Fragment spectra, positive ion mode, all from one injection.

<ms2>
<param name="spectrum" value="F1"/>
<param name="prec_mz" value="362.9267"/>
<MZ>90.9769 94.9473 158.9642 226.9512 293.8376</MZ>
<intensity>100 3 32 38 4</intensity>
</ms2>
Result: Reads as inorganic or metal-containing ion. (p = 0.80). Retention 419 s.

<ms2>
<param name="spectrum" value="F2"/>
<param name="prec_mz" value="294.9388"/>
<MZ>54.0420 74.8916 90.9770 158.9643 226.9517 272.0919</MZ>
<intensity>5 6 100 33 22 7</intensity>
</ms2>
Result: Reads as inorganic or metal-containing ion. (p = 0.80). Retention 421 s.

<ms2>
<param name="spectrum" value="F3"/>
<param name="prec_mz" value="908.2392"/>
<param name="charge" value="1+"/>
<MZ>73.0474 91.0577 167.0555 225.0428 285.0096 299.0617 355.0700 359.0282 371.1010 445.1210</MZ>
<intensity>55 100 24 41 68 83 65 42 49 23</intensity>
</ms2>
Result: Reads as siloxane background ion. (p = 0.95). Retention 421 s.

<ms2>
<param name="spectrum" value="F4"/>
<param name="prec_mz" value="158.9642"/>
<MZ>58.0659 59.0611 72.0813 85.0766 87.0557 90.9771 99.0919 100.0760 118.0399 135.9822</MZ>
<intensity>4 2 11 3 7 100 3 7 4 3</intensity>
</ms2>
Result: Not annotated. Retention 422 s.

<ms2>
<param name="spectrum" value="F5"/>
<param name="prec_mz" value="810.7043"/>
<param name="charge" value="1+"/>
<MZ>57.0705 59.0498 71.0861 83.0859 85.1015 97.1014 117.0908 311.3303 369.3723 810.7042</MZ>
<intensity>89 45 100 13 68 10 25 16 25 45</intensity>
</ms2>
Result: Likely formula C45H92O10 ([M+NH4]+, ion C45H96NO10+). (p = 0.80). Retention 422 s.
Candidates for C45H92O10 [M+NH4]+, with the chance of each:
  CCCCCCCCCCCCCCCCCCOCC(C)OCC(C)OCC(C)OCC(C)OCC(C)OCC(C)OCC(C)OCC(C)OCC(C)O (in silico), p=0.13
  CCCCCCCCCCCCCCCCCCOC(C)COC(C)COC(C)COC(C)COC(C)COC(C)COC(C)COC(C)COC(C)CO, p=0.07
  other, p=0.80
Assigned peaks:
  810.7042: precursor
  369.3723: C24H49O2+
  311.3303: C21H43O+
  117.0908: C6H13O2+
  97.1014: C7H13+
  85.1015: C6H13+
  83.0859: C6H11+
  71.0861: C5H11+
  59.0498: C3H7O+
  57.0705: C4H9+

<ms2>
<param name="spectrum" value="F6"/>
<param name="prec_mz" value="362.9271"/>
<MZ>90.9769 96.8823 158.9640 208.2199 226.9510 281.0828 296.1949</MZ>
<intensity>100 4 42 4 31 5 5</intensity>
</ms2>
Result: Reads as inorganic or metal-containing ion. (p = 0.80). Retention 422 s.

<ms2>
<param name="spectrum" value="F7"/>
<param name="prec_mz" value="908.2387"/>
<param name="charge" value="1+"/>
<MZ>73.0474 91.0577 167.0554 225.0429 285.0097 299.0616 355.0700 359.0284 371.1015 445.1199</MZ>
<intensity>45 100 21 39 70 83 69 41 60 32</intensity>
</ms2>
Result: Reads as siloxane background ion. (p = 0.95). Retention 424 s.

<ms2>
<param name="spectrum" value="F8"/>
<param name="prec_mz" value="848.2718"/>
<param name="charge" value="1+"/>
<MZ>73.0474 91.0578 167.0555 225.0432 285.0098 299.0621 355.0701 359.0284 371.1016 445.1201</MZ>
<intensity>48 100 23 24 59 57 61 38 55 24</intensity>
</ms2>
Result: Reads as siloxane background ion. (p = 0.95). Retention 424 s.

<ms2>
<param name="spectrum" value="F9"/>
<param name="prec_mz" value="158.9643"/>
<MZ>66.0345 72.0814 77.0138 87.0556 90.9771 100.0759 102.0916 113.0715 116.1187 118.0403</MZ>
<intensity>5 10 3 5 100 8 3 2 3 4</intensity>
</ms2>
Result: No confident match or formula. Retention 424 s.

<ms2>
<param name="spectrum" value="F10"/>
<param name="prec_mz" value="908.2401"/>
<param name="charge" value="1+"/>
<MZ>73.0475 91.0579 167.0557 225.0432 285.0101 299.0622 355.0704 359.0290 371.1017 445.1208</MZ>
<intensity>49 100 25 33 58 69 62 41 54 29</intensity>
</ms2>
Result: Reads as siloxane background ion. (p = 0.95). Retention 426 s.

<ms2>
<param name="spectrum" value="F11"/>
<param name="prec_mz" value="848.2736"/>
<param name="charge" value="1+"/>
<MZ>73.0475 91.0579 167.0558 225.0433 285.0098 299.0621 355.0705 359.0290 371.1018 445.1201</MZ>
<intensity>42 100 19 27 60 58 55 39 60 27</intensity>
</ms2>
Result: Reads as siloxane background ion. (p = 0.95). Retention 427 s.

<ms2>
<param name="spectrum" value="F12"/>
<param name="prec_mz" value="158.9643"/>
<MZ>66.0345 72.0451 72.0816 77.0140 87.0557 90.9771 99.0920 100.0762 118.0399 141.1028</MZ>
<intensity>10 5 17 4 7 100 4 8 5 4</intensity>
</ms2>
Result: Unknown. Retention 427 s.

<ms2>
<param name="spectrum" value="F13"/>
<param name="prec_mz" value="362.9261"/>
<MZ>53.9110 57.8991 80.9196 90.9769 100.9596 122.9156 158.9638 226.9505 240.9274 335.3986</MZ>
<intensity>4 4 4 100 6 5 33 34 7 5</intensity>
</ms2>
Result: Reads as inorganic or metal-containing ion. (p = 0.80). Retention 428 s.

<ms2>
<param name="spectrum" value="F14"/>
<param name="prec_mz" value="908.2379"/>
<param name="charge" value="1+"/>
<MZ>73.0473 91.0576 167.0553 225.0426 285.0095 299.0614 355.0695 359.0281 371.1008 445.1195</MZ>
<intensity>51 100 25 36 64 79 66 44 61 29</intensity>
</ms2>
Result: Reads as siloxane background ion. (p = 0.95). Retention 429 s.

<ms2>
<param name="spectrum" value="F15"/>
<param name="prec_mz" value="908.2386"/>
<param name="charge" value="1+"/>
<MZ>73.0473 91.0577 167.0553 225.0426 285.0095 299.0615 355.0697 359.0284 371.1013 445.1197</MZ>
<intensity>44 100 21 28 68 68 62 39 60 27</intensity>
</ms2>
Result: Reads as siloxane background ion. (p = 0.95). Retention 431 s.

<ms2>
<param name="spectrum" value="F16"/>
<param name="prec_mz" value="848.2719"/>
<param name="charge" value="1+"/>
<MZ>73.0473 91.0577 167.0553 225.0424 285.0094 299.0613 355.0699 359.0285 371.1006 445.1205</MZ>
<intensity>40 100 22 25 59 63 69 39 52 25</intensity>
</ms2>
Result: Reads as siloxane background ion. (p = 0.95). Retention 432 s.

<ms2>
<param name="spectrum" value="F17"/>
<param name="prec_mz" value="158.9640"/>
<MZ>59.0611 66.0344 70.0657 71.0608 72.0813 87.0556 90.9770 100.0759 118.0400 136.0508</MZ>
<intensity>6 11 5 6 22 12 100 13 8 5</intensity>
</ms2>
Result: Unknown. Retention 433 s.

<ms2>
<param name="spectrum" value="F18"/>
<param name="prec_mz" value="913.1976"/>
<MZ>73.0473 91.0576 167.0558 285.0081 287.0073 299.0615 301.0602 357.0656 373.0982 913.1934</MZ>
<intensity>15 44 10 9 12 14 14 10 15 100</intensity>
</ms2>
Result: Small ions: 167.0558 C6H7N4O2+. Retention 433 s.

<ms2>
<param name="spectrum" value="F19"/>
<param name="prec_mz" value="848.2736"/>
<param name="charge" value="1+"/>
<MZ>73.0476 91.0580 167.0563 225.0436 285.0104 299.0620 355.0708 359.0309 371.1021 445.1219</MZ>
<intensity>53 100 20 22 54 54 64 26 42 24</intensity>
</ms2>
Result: Reads as siloxane background ion. (p = 0.95). Retention 435 s.

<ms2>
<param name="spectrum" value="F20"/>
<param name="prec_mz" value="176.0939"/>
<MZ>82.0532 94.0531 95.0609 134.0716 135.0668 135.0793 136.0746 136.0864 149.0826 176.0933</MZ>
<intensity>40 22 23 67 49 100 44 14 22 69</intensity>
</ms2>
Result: Losses from the precursor: HCN to 149.0826. Retention 436 s.

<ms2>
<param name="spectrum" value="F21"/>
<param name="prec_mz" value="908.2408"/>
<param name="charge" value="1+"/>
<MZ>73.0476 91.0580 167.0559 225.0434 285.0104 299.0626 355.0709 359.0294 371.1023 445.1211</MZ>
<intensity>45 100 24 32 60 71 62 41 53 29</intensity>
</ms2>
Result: Reads as siloxane background ion. (p = 0.95). Retention 436 s.

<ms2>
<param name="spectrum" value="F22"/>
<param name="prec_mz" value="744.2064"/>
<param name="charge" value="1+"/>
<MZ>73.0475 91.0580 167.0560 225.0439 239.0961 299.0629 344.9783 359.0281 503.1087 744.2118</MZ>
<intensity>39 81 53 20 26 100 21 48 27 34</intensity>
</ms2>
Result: Reads as siloxane background ion. (p = 0.95). Retention 437 s.

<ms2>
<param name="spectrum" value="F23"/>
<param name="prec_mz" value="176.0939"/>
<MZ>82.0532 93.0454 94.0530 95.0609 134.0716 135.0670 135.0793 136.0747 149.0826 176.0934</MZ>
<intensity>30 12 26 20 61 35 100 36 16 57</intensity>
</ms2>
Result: Losses from the precursor: HCN to 149.0826. Retention 438 s.

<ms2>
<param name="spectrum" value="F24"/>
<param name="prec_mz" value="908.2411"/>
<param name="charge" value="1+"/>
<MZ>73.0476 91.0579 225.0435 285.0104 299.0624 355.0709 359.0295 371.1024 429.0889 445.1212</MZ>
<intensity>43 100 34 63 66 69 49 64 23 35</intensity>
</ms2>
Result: Reads as siloxane background ion. (p = 0.95). Retention 439 s.

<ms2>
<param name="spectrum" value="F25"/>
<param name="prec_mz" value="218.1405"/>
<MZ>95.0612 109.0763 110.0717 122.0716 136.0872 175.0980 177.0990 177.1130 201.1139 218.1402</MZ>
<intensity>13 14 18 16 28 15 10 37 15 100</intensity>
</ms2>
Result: Tentative composition C11H16N5+. This spectrum alone may not be enough to confirm it. (p = 0.82). Retention 439 s.
Assigned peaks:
  218.1402: precursor
  201.1139: C11H13N4+
  175.0980: C9H11N4+
  136.0872: C7H10N3+
  122.0716: C6H8N3+
  110.0717: C5H8N3+
  109.0763: C6H9N2+

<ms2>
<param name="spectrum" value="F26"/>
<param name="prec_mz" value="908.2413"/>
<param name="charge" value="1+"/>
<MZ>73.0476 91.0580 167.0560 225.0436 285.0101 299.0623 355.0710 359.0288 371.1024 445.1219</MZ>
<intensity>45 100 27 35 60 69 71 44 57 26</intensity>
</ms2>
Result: Reads as siloxane background ion. (p = 0.95). Retention 441 s.

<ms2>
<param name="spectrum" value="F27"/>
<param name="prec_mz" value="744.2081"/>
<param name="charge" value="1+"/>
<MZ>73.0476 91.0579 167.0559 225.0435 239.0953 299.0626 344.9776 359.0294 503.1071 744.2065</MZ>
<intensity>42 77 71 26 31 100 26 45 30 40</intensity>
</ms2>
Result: Reads as siloxane background ion. (p = 0.95). Retention 441 s.

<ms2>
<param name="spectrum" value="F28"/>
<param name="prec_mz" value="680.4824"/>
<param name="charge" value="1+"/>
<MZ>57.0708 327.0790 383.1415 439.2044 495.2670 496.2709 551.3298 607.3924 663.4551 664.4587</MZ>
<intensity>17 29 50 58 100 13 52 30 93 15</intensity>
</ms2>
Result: Composition C42H67NO4P+; not identified further. Retention 442 s.

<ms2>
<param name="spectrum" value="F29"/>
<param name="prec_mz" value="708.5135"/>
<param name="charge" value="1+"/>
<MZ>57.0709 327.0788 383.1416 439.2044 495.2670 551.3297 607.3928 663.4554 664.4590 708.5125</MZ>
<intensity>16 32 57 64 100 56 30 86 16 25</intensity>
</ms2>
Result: Losses from the precursor: C2H7N to 663.4554. Candidate ion formulas, none certain: C35H76NNaO9P+ (score 0.12, explains 77%). Retention 444 s.

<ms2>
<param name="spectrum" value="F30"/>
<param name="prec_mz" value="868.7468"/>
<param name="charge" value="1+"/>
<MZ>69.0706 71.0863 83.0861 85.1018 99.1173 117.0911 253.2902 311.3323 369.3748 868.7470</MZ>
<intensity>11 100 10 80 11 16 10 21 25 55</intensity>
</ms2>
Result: Small ions: 117.0911 C6H13O2+. Retention 444 s.

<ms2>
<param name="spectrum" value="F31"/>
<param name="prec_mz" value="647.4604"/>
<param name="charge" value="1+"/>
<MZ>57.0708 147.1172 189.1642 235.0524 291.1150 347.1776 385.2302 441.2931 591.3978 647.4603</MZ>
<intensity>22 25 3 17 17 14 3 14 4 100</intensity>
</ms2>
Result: Tentatively Irgafos 168, CC(C)(C)c1ccc(OP(Oc2ccc(C(C)(C)C)cc2C(C)(C)C)Oc2ccc(C(C)(C)C)cc2C(C)(C)C)c(C(C)(C)C)c1 (C42H63O3P, [M+H]+). Likely class: Benzene and substituted derivatives. (p = 0.51). Retention 445 s.
Candidates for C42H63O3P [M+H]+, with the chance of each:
  Irgafos 168, CC(C)(C)c1ccc(OP(Oc2ccc(C(C)(C)C)cc2C(C)(C)C)Oc2ccc(C(C)(C)C)cc2C(C)(C)C)c(C(C)(C)C)c1, p=0.51
  tris(3,5-ditert-butylphenyl) phosphite, CC(C)(C)c1cc(OP(Oc2cc(C(C)(C)C)cc(C(C)(C)C)c2)Oc2cc(C(C)(C)C)cc(C(C)(C)C)c2)cc(C(C)(C)C)c1, p=0.07
  other, p=0.42
Assigned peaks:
  647.4603: precursor
  291.1150: C16H20O3P+
  235.0524: C12H12O3P+
  189.1642: C14H21+
  147.1172: C11H15+

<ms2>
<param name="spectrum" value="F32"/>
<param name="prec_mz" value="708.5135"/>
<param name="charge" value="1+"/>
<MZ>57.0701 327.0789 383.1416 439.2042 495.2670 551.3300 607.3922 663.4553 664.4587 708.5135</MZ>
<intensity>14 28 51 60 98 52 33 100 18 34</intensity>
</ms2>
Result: Losses from the precursor: C2H7N to 663.4553. Small ions: 57.0701 C4H9+. Retention 446 s.

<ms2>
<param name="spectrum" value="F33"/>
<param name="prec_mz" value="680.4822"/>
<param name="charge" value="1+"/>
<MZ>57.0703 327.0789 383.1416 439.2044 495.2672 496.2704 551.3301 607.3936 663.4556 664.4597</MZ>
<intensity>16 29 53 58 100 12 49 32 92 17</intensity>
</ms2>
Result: Composition C42H67NO4P+; not identified further. Retention 447 s.

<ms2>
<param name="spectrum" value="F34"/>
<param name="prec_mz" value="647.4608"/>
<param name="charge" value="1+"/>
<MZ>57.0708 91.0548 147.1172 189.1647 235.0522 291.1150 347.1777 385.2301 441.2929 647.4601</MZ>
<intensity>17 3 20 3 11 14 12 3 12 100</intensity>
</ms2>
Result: Tentatively Irgafos 168, CC(C)(C)c1ccc(OP(Oc2ccc(C(C)(C)C)cc2C(C)(C)C)Oc2ccc(C(C)(C)C)cc2C(C)(C)C)c(C(C)(C)C)c1 (C42H63O3P, [M+H]+). (p = 0.51). Retention 447 s.
Candidates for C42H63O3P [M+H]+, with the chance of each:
  Irgafos 168, CC(C)(C)c1ccc(OP(Oc2ccc(C(C)(C)C)cc2C(C)(C)C)Oc2ccc(C(C)(C)C)cc2C(C)(C)C)c(C(C)(C)C)c1, p=0.51
  tris(3,5-ditert-butylphenyl) phosphite, CC(C)(C)c1cc(OP(Oc2cc(C(C)(C)C)cc(C(C)(C)C)c2)Oc2cc(C(C)(C)C)cc(C(C)(C)C)c2)cc(C(C)(C)C)c1, p=0.07
  other, p=0.42
Assigned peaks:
  647.4601: precursor
  291.1150: C16H20O3P+
  235.0522: C12H12O3P+
  147.1172: C11H15+
  91.0548: C7H7+

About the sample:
Study design: Extracts of sunitinib-resistant clear cell renal cell carcinoma cells (Caki-1-SR) were treated with single drugs or an optimized four-drug combination, and compared with untreated control cells. Lipid and drug metabolites were profiled by LC-HRMS/MS in positive mode to understand the mechanism of the combination.
Method: positive mode LC-MS, Q Exactive
Material: cancer cell extract
Run type: medium control
Project: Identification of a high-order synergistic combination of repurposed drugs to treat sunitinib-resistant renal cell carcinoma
Tags: cancer cells
Repository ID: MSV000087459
